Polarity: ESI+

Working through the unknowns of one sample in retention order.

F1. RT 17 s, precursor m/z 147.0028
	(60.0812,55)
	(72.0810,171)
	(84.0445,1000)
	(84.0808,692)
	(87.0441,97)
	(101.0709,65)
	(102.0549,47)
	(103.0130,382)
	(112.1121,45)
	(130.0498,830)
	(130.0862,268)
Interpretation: Losses from the precursor: CO2 to 103.0130. Formula: undetermined. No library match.

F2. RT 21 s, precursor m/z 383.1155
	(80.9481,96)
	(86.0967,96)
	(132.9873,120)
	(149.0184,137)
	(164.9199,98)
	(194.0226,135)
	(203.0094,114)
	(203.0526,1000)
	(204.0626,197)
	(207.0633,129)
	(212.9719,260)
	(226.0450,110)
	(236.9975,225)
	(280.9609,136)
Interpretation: Losses from the precursor: C6H12O6 to 203.0526. By mass alone: 86.0967 C5H12N+. Formula: undetermined. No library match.

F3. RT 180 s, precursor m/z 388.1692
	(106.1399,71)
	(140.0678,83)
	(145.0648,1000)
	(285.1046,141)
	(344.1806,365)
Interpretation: Losses from the precursor: CO2 to 344.1806. Tentative formulas, best first: C20H26N3O3S+ (score 0.46, explains 78%). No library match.

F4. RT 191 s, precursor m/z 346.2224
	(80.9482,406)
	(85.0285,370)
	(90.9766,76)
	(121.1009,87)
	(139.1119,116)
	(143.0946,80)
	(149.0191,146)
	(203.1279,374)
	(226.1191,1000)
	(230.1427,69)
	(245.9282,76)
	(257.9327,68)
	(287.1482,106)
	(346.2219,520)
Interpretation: Ion formula probably C17H32NO6+. This scan alone may not settle the call. Confidence 0.90.
Fragment ions: m/z 85.0285 C4H5O2+ | m/z 121.1009 C9H13+ | m/z 139.1119 C9H15O+ | m/z 203.1279 C10H19O4+ (C7H13NO2 lost) | m/z 226.1191 C12H18O4+• | m/z 287.1482 C14H23O6+ (C3H9N lost) | m/z 346.2219 precursor

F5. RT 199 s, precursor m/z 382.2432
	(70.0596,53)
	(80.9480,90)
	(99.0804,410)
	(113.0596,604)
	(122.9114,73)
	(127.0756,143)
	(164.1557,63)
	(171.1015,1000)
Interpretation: Tentative formulas, best first: C17H36NO8+ (score 0.77, explains 79%). Top candidate: [M+NH4]+ of C17H32O8. Under C17H36NO8+: main product ions: 171.1015 C9H15O3+, 127.0756 C7H11O2+, 113.0596 C6H9O2+, 99.0804 C6H11O+. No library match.

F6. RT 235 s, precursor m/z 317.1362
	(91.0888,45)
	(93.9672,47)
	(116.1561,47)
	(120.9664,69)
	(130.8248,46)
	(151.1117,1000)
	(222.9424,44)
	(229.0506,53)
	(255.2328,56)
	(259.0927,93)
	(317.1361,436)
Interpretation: Ion formula probably C16H22NaO5+. Confidence 0.62.
Fragment ions: m/z 151.1117 C10H15O+ (C6H7NaO4 lost) | m/z 317.1361 precursor

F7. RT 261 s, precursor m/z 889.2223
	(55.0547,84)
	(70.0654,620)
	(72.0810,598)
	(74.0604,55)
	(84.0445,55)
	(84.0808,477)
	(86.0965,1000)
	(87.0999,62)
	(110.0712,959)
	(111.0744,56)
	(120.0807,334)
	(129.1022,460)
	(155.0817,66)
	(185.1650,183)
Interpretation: By mass alone: 155.0817 C7H11N2O2+, 129.1022 C6H13N2O+, 120.0807 C8H10N+, 110.0712 C5H8N3+, 86.0965 C5H12N+, 84.0808 C5H10N+, 84.0445 C4H6NO+, 74.0604 C3H8NO+, 72.0810 C4H10N+, 70.0654 C4H8N+, 55.0547 C4H7+. Often a marker: 120.0807 (phenylalanine immonium), 110.0712 (histidine immonium), 86.0965 (leucine or isoleucine immonium); isomers are possible. Formula: undetermined. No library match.

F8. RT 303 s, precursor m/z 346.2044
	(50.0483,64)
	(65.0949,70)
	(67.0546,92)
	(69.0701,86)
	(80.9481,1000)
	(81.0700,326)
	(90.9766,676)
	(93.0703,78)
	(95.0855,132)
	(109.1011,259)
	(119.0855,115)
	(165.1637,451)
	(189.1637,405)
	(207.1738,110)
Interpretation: The ion is C17H32NO4S+. This scan alone may not settle the call. Confidence 0.95.
Fragment ions: m/z 67.0546 C5H7+ | m/z 69.0701 C5H9+ | m/z 81.0700 C6H9+ | m/z 93.0703 C7H9+ | m/z 95.0855 C7H11+ | m/z 109.1011 C8H13+ | m/z 119.0855 C9H11+ | m/z 165.1637 C12H21+ (C5H11NO4S lost) | m/z 189.1637 C14H21+ (C3H11NO4S lost) | m/z 207.1738 C14H23O+ (C3H9NO3S lost)

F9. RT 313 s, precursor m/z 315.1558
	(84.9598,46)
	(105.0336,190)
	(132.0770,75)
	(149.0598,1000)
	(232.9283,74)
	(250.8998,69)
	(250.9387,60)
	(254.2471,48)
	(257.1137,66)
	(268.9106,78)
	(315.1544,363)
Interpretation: Formula: undetermined. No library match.

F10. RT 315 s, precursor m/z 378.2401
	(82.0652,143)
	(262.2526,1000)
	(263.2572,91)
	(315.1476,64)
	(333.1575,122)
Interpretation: The ion is C18H37NO5P+.

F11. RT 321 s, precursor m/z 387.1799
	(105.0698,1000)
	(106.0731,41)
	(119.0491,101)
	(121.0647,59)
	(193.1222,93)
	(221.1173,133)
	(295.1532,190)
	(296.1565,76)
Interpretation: [M+H]+ of C22H26O6; best candidate, uncertain: Cc1ccc(C2OC3COC(c4ccc(C)cc4)OC3C(C(O)CO)O2)cc1. Confidence 0.62.
Candidates for C22H26O6 [M+H]+, with the chance of each: Cc1ccc(C2OC3COC(c4ccc(C)cc4)OC3C(C(O)CO)O2)cc1 (0.62) | Cc1ccccc1C1OC2COC(c3ccccc3C)OC2C(C(O)CO)O1 (0.03) | other (0.35)
Fragment ions: m/z 105.0698 C8H9+ | m/z 119.0491 C8H7O+ | m/z 121.0647 C8H9O+ | m/z 193.1222 C12H17O2+ (C10H10O4 lost) | m/z 221.1173 C13H17O3+ (C9H10O3 lost) | m/z 295.1532 C16H23O5+ (C6H4O lost)

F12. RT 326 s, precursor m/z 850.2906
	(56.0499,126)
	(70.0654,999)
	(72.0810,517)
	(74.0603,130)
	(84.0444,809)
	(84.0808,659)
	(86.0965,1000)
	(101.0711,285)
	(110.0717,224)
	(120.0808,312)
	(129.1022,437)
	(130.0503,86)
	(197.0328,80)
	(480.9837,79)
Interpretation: By mass alone: 130.0503 C5H8NO3+, 129.1022 C6H13N2O+, 120.0808 C8H10N+, 101.0711 C4H9N2O+, 86.0965 C5H12N+, 84.0808 C5H10N+, 84.0444 C4H6NO+, 74.0603 C3H8NO+, 72.0810 C4H10N+, 70.0654 C4H8N+, 56.0499 C3H6N+. Often a marker: 120.0808 (phenylalanine immonium), 86.0965 (leucine or isoleucine immonium), 84.0808 (lysine or pipecolate immonium); isomers are possible. Formula: undetermined. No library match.

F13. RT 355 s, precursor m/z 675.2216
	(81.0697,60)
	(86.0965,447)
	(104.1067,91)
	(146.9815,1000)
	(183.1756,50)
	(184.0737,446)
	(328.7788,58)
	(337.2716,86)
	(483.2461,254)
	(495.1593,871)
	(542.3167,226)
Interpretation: Losses from the precursor: C6H12O6 to 495.1593. By mass alone: 104.1067 C5H14NO+, 86.0965 C5H12N+, 81.0697 C6H9+. Formula: undetermined. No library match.

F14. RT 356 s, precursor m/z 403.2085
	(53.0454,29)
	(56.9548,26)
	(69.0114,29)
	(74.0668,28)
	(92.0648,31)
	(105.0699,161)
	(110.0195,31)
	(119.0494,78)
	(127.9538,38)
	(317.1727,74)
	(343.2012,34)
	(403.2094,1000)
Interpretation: Ion formula probably C21H32NaO6+. Confidence 0.71.
Fragment ions: m/z 105.0699 C8H9+ | m/z 119.0494 C8H7O+ | m/z 317.1727 C17H26NaO4+ (C4H6O2 lost) | m/z 403.2094 precursor

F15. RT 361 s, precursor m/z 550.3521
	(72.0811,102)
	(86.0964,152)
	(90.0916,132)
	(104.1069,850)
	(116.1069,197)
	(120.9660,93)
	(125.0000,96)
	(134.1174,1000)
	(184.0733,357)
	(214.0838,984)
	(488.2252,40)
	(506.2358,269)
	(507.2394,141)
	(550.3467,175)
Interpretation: Ion formula probably C27H53NO8P+. Confidence 0.54.
Fragment ions: m/z 72.0811 C4H10N+ | m/z 86.0964 C5H12N+ | m/z 90.0916 C4H12NO+ | m/z 104.1069 C5H14NO+ | m/z 116.1069 C6H14NO+ | m/z 125.0000 C2H6O4P+ | m/z 134.1174 C6H16NO2+ | m/z 184.0733 C5H15NO4P+ | m/z 214.0838 C6H17NO5P+ | m/z 550.3467 precursor

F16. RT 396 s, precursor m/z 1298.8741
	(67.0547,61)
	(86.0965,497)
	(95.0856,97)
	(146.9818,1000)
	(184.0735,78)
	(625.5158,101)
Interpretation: By mass alone: 95.0856 C7H11+, 86.0965 C5H12N+, 67.0547 C5H7+. Formula: undetermined. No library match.

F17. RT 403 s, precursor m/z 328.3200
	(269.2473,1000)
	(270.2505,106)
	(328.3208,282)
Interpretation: Tentatively trimethyl(2-pentadecanoyloxyethyl)azanium, CCCCCCCCCCCCCCC(=O)OCC[N+](C)(C)C or a related isomer (C20H42NO2, [M]+). Confidence 0.57.
Candidates for C20H42NO2 [M]+, with the chance of each: trimethyl(2-pentadecanoyloxyethyl)azanium, CCCCCCCCCCCCCCC(=O)OCC[N+](C)(C)C (0.57) | other (0.43)
Fragment ions: m/z 269.2473 C17H33O2+ (C3H9N lost) | m/z 328.3208 precursor

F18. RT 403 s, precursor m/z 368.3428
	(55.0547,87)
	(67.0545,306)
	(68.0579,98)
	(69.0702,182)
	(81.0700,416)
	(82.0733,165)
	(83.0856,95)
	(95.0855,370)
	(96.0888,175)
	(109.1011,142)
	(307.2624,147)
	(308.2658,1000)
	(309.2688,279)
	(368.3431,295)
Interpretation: By mass alone: 109.1011 C8H13+, 95.0855 C7H11+, 83.0856 C6H11+, 81.0700 C6H9+, 69.0702 C5H9+, 67.0545 C5H7+, 55.0547 C4H7+. Formula: undetermined. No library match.

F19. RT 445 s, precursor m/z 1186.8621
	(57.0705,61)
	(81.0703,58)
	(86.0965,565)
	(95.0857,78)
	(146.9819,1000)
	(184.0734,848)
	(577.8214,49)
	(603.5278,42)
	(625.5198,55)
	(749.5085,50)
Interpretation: By mass alone: 95.0857 C7H11+, 86.0965 C5H12N+, 81.0703 C6H9+, 57.0705 C4H9+. Formula: undetermined. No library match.

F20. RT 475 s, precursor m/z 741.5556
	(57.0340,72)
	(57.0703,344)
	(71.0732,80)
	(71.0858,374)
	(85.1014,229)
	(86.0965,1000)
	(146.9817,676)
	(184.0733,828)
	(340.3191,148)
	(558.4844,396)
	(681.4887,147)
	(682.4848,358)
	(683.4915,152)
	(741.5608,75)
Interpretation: Losses from the precursor: C3H9N to 682.4848. By mass alone: 86.0965 C5H12N+, 85.1014 C6H13+, 71.0858 C5H11+, 57.0703 C4H9+, 57.0340 C3H5O+. Formula: undetermined. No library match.
